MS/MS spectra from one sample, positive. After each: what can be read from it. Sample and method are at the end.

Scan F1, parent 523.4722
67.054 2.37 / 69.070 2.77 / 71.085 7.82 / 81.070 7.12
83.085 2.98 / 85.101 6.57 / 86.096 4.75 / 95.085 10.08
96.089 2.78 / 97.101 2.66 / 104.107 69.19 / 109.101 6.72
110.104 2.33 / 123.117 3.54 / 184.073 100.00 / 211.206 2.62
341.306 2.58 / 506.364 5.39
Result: Fragments with one fitting formula: 109.101 C8H13+, 104.107 C5H14NO+, 95.085 C7H11+, 85.101 C6H13+, 81.070 C6H9+, 71.085 C5H11+. Possible markers: 104.107 (choline). No confident formula. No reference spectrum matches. RT 28.0 min.

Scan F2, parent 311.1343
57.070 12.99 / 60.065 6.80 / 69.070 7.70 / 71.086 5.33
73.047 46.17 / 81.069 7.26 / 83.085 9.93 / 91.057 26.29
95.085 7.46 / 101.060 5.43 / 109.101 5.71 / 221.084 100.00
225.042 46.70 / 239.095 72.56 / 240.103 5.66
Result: Reads as siloxane background ion. RT 28.0 min.

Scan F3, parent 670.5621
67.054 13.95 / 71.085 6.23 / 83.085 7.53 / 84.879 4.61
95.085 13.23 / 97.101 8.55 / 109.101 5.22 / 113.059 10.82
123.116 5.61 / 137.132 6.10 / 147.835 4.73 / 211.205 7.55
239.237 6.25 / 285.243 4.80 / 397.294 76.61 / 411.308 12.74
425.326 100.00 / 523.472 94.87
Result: Ion formula probably C39H76NO7+. RT 28.0 min.
Assigned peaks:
67.054 C5H7+
71.085 C5H11+
83.085 C6H11+
95.085 C7H11+
97.101 C7H13+
109.101 C8H13+
113.059 C6H9O2+
123.116 C9H15+
137.132 C10H17+
211.205 C14H27O+
239.237 C16H31O+
397.294 C23H41O5+
411.308 C24H43O5+
425.326 C25H45O5+
523.472 C33H63O4+

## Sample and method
Organism or sample type: Homo sapiens
Mass spectrometer: Orbitrap Eclipse
Material: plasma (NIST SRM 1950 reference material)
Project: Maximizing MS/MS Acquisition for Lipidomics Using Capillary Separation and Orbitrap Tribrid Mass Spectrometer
Keywords: lipidomics, nanoLC, tribrid instrument
